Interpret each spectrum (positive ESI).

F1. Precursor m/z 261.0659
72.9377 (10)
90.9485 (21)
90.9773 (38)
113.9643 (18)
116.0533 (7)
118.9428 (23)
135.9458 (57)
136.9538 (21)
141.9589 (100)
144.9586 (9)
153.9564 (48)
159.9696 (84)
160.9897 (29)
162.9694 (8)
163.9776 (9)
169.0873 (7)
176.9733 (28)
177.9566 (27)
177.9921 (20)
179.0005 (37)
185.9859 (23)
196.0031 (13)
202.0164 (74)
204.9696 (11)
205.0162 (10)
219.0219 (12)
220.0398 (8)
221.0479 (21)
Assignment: Likely iron adduct ion: FeC9H19NO4+. (p = 0.83). Retention time: 8.7 min. Collision energy 30.

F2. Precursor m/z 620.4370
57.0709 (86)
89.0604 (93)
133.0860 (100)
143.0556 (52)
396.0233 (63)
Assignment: Tentatively CCCCCCCCc1ccc(OCCOCCOCCOCCOCCOCCOCCOCCOCCO)cc1 or a related isomer (C32H58O10, [M+NH4]+). (p = 0.51). Retention time: 8.7 min. Collision energy 30.
Structure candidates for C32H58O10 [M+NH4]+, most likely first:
CCCCCCCCc1ccc(OCCOCCOCCOCCOCCOCCOCCOCCOCCO)cc1, p=0.40
Igepal CA, CC(C)(C)CC(C)(C)c1ccc(OCCOCCOCCOCCOCCOCCOCCOCCOCCO)cc1, p=0.04
other, p=0.56
Peak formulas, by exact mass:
133.0860 C6H13O3+
89.0604 C4H9O2+
57.0709 C4H9+

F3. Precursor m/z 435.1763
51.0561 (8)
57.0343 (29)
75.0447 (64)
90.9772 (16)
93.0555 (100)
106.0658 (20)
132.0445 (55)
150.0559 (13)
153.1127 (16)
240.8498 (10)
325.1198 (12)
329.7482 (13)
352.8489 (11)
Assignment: Ion formula probably C21H27N2O8+. (p = 0.63). Retention time: 8.8 min. Collision energy 30.
Structure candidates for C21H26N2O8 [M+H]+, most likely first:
O=C(Nc1ccc(Cc2ccc(NC(=O)OCC(O)CO)cc2)cc1)OCC(O)CO (in silico), p=0.18
other, p=0.82
Peak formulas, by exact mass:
325.1198 C18H17N2O4+
150.0559 C8H8NO2+
132.0445 C8H6NO+
106.0658 C7H8N+
93.0555 C3H9O3+
75.0447 C3H7O2+
57.0343 C3H5O+

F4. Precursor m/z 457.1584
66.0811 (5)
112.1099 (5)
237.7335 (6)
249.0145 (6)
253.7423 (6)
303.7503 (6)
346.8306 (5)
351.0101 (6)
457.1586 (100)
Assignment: Ion formula C21H26N2NaO8+; adduct and structure open. Another ion of the same compound would help confirm this. Retention time: 8.8 min. Collision energy 30.

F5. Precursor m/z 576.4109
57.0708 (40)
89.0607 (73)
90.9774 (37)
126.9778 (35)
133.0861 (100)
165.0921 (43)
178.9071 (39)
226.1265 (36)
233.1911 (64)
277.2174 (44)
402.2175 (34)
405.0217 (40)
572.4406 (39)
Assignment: Likely formula C30H54O9 ([M+NH4]+, ion C30H58NO9+). This scan alone may not settle the call. (p = 0.93). Retention time: 8.8 min. Collision energy 30.
Structure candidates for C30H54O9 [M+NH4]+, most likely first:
Anapoe-X-114, CC(C)(C)CC(C)(C)c1ccc(OCCOCCOCCOCCOCCOCCOCCOCCO)cc1, p=0.48
CCCCCCCCc1ccc(OCCOCCOCCOCCOCCOCCOCCOCCO)cc1, p=0.10
other, p=0.42
Peak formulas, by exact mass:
277.2174 C18H29O2+
233.1911 C16H25O+
165.0921 C10H13O2+
133.0861 C6H13O3+
89.0607 C4H9O2+
57.0708 C4H9+

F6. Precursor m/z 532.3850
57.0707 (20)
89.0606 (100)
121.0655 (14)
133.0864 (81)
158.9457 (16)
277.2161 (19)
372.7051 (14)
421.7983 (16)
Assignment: [M+NH4]+ of C28H50O8; best candidate, uncertain: CC(C)(C)CC(C)(C)c1ccc(OCCOCCOCCOCCOCCOCCOCCO)cc1. (p = 0.66). Retention time: 8.8 min. Collision energy 30.
Structure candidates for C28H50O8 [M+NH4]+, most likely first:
CC(C)(C)CC(C)(C)c1ccc(OCCOCCOCCOCCOCCOCCOCCO)cc1, p=0.66
other, p=0.34
Peak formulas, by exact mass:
277.2161 C18H29O2+
121.0655 C8H9O+
57.0707 C4H9+

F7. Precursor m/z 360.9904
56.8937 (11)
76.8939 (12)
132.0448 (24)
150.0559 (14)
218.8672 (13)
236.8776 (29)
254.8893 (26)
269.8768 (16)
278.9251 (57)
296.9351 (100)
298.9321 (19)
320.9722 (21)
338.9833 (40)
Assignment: Reads as inorganic or metal-containing ion. (p = 0.80). Retention time: 8.8 min. Collision energy 30.

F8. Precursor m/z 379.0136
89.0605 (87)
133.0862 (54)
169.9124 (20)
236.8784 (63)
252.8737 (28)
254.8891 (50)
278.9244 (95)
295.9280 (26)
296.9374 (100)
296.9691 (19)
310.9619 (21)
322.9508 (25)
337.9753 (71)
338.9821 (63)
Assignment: Reads as inorganic or metal-containing ion. (p = 0.80). Retention time: 8.8 min. Collision energy 30.

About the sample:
Study organism: Reticulitermes speratus
Mass spectrometer: Q Exactive
Sample: tissue: Worker midgut content; organism: Reticulitermes speratus; isolate: WMC_MT548
